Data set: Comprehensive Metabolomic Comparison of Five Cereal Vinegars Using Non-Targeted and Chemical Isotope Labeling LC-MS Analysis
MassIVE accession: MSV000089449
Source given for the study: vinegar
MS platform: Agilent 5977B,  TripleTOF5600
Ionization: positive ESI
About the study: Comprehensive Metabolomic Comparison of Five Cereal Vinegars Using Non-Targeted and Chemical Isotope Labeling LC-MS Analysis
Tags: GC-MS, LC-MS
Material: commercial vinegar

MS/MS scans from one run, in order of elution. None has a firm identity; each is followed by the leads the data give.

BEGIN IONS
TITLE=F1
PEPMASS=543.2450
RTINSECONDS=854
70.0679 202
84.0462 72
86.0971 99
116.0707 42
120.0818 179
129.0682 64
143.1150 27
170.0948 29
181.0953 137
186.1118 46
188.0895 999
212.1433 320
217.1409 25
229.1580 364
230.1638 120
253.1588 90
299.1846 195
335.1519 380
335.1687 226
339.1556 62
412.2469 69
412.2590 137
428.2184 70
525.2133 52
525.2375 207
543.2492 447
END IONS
Losses from the precursor: H2O to 525.2375. Low-mass fragments fit 120.0818 C8H10N+, 86.0971 C5H12N+. Candidate ion formulas, none certain: C30H36N2NaO6+ 0.21. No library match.

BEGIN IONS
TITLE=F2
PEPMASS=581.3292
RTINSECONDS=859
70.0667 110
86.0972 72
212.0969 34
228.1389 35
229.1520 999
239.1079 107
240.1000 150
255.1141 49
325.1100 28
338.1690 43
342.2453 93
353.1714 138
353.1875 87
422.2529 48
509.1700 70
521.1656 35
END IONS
Likely formula C27H44N6O8 ([M+H]+, ion C27H45N6O8+). A better scan would help confirm this.
Assigned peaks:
  86.0972 = C5H12N+
  239.1079 = C16H15O2+
  255.1141 = C15H15N2O2+
  342.2453 = C22H32NO2+
  353.1714 = C17H25N2O6+

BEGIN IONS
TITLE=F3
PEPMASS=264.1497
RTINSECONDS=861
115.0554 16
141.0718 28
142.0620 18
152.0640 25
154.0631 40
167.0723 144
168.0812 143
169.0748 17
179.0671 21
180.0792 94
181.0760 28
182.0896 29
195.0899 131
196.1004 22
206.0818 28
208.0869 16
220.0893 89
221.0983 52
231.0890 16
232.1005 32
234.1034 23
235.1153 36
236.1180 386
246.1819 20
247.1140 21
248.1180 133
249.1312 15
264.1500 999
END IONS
The ion is C17H18N3+. A better scan would help confirm this.
Assigned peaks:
  115.0554 = C9H7+
  167.0723 = C12H9N+•
  168.0812 = C12H10N+ (C5H8N2 lost)
  181.0760 = C12H9N2+ (C5H9N lost)
  208.0869 = C13H10N3+ (C4H8 lost)
  234.1034 = C15H12N3+ (C2H6 lost)
  236.1180 = C15H14N3+ (C2H4 lost)
  248.1180 = C16H14N3+ (CH4 lost)
  264.1500 = C17H18N3+ precursor

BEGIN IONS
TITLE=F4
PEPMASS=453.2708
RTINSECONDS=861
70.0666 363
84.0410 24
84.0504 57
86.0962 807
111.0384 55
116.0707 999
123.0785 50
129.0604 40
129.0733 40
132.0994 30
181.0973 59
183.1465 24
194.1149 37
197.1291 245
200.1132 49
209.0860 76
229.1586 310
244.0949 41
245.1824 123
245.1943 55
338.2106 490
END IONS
Likely formula C22H36N4O6 ([M+H]+, ion C22H37N4O6+).
Assigned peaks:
  86.0962 = C5H12N+
  116.0707 = C5H10NO2+
  181.0973 = C9H13N2O2+
  197.1291 = C10H17N2O2+
  229.1586 = C16H21O+

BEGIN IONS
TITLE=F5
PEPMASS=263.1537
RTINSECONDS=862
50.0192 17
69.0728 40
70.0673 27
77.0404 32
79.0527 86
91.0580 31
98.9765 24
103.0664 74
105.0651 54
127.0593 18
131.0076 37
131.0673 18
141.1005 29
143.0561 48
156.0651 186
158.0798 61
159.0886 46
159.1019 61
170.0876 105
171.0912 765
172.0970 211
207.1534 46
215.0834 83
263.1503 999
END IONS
Low-mass fragments fit 105.0651 C3H9N2O2+. Candidate ion formulas, none certain: C18H19N2+ 0.10. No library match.

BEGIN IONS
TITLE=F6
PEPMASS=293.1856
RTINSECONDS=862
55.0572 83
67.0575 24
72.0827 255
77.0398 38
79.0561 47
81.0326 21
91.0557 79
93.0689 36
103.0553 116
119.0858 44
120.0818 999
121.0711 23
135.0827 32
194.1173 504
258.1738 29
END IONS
[M+H]+ of C16H24N2O3; probably CCOC(=O)C(Cc1ccccc1)NC(=O)C(N)C(C)C or a near isomer.
Assigned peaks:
  103.0553 = C8H7+
  119.0858 = C9H11+
  120.0818 = C8H10N+
  194.1173 = C11H16NO2+ (C5H9NO lost)
Ranked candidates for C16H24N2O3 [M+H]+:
  CCOC(=O)C(Cc1ccccc1)NC(=O)C(N)C(C)C, p=74%
  none of these, p=26%

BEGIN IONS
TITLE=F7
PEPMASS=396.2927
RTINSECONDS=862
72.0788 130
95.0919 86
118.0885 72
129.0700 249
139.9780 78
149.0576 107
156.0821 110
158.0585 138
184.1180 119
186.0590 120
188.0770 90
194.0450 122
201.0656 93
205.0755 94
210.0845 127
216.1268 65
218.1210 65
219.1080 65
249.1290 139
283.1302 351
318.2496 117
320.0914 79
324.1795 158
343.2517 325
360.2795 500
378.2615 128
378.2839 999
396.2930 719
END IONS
Losses from the precursor: H2O to 378.2839. Low-mass fragments fit 129.0700 C10H9+. No confident formula. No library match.

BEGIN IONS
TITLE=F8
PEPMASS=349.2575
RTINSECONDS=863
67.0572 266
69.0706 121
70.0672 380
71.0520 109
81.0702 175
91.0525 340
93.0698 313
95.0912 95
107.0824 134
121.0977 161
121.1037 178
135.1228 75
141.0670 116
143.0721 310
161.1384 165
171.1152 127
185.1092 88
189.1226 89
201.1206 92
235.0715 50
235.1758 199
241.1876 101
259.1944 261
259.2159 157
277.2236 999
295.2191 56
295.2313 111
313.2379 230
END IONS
Losses from the precursor: 2 H2O to 313.2379. Low-mass fragments fit 93.0698 C7H9+, 81.0702 C6H9+, 69.0706 C5H9+. No confident formula. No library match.

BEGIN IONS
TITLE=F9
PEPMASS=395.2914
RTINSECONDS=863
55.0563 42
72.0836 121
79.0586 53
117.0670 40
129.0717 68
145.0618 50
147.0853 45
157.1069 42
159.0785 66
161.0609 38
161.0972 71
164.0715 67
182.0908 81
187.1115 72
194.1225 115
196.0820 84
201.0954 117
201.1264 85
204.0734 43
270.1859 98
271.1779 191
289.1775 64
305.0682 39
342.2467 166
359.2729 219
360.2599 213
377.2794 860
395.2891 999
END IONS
The ion is C22H39N2O4+. A better scan would help confirm this.
Assigned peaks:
  117.0670 = C4H9N2O2+
  145.0618 = C5H9N2O3+
  161.0609 = C10H9O2+
  161.0972 = C11H13O+
  164.0715 = C9H10NO2+
  187.1115 = C13H15O+
  201.1264 = C14H17O+
  377.2794 = C22H37N2O3+ (H2O lost)
  395.2891 = C22H39N2O4+ precursor

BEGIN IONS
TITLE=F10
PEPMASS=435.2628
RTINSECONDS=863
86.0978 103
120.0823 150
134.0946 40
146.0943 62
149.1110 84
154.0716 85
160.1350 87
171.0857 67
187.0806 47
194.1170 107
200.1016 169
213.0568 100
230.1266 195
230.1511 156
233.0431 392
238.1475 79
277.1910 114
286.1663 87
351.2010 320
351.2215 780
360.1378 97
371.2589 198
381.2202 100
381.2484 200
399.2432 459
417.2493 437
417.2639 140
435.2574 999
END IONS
Ion formula probably C22H35N4O5+. This ion alone may not settle the call.
Assigned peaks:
  154.0716 = C4H12NO5+
  194.1170 = C11H16NO2+
  200.1016 = C8H14N3O3+
  230.1511 = C10H20N3O3+
  238.1475 = C16H18N2+•
  277.1910 = C16H25N2O2+
  286.1663 = C14H24NO5+
  351.2010 = C17H27N4O4+ (C5H8O lost)
  381.2484 = C19H33N4O4+ (C3H2O lost)
  417.2493 = C22H33N4O4+ (H2O lost)
  435.2574 = C22H35N4O5+ precursor

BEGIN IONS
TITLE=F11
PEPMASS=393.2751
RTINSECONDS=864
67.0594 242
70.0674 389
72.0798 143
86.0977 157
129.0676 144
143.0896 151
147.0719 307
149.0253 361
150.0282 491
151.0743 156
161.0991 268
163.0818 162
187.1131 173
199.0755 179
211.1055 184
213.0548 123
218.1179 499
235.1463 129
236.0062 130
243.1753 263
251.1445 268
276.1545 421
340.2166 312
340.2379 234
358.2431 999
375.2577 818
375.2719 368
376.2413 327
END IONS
Ion formula probably C22H37N2O4+.

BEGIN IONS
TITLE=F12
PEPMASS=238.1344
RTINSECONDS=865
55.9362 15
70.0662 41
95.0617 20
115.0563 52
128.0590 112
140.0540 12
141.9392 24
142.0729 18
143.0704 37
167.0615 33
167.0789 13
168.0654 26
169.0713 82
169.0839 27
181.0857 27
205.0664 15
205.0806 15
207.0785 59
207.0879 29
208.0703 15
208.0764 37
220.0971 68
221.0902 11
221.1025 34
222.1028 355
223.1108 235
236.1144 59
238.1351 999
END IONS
Ion formula probably C15H16N3+.
Assigned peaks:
  70.0662 = C4H8N+
  167.0615 = C11H7N2+ (C4H9N lost)
  222.1028 = C14H12N3+ (CH4 lost)
  223.1108 = C14H13N3+•
  238.1351 = C15H16N3+ precursor
Ranked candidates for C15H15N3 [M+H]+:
  2,7-dimethylacridine-3,6-diamine, Cc1cc2cc3cc(C)c(N)cc3nc2cc1N, p=50%
  none of these, p=50%

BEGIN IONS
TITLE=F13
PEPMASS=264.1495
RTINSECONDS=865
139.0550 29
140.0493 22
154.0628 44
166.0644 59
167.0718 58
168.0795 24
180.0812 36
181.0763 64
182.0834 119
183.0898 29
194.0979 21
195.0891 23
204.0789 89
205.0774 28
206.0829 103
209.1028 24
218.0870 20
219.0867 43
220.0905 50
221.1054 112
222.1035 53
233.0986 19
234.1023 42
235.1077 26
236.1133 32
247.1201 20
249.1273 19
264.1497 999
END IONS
Likely formula C17H17N3 ([M+H]+, ion C17H18N3+). A better scan would help confirm this.
Assigned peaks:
  139.0550 = C11H7+
  140.0493 = C10H6N+
  166.0644 = C12H8N+ (C5H10N2 lost)
  167.0718 = C12H9N+•
  180.0812 = C13H10N+ (C4H8N2 lost)
  181.0763 = C12H9N2+ (C5H9N lost)
  182.0834 = C12H10N2+•
  194.0979 = C14H12N+ (C3H6N2 lost)
  205.0774 = C14H9N2+ (C3H9N lost)
  206.0829 = C14H10N2+•
  222.1035 = C14H12N3+ (C3H6 lost)
  234.1023 = C15H12N3+ (C2H6 lost)
  249.1273 = C16H15N3+•
  264.1497 = C17H18N3+ precursor

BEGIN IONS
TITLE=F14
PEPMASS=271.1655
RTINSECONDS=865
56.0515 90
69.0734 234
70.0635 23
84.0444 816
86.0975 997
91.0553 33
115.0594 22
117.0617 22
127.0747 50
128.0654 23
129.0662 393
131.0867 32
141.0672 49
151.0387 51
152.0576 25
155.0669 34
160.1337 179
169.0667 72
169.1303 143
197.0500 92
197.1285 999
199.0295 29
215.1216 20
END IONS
Likely formula C13H22N2O4 ([M+H]+, ion C13H23N2O4+).
Assigned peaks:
  84.0444 = C4H6NO+
  86.0975 = C5H12N+
  127.0747 = C7H11O2+
  129.0662 = C5H9N2O2+
  160.1337 = C8H18NO2+
  197.1285 = C10H17N2O2+ (C3H6O2 lost)
Ranked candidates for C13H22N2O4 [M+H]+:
  CCOC(=O)C(NC(=O)C1CCC(=O)N1)C(C)CC (in silico), p=21%
  none of these, p=79%

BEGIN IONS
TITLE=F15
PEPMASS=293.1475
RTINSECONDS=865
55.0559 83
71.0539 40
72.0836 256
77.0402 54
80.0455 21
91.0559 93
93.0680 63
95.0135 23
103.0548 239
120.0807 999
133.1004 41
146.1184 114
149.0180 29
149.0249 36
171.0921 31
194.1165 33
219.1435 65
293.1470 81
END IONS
Likely formula C13H22N2O4 ([M+Na]+, ion C13H22N2NaO4+). Likely class: Carboxylic acids and derivatives. This ion alone may not settle the call.
Assigned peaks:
  103.0548 = C8H7+
  120.0807 = C8H10N+
  133.1004 = C10H13+
  146.1184 = C7H16NO2+
  293.1470 = C13H22N2NaO4+ precursor

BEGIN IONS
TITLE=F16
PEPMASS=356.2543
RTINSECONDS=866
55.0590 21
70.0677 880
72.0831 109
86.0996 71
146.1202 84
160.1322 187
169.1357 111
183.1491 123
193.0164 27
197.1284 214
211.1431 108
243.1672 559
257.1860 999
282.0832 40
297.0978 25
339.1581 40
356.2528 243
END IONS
The ion is C18H34N3O4+. A better scan would help confirm this.

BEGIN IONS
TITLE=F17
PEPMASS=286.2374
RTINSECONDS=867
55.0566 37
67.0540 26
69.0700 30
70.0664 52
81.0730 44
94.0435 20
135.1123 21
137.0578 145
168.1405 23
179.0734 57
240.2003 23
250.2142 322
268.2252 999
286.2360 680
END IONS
Likely formula C16H31NO3 ([M+H]+, ion C16H32NO3+). A better scan would help confirm this.
Assigned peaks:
  70.0664 = C4H8N+
  268.2252 = C16H30NO2+ (H2O lost)
  286.2360 = C16H32NO3+ precursor
Ranked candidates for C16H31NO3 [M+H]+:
  CC1NC(CCCCCCCCCC(=O)O)CCC1O (in silico), p=13%
  none of these, p=87%

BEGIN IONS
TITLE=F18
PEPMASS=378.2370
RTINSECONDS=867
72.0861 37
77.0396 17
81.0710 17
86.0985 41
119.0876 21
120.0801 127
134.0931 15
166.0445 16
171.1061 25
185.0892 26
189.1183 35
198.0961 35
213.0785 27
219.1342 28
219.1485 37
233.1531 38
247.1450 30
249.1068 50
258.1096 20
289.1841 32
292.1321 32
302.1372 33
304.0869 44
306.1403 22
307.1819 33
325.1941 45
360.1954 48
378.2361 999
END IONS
The ion is C18H33N3NaO4+. This ion alone may not settle the call.

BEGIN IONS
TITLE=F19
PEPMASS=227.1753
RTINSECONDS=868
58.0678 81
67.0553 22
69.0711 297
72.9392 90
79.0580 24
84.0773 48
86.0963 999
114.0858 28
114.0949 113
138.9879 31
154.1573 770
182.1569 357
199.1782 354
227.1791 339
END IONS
The ion is C12H23N2O2+. A better scan would help confirm this.
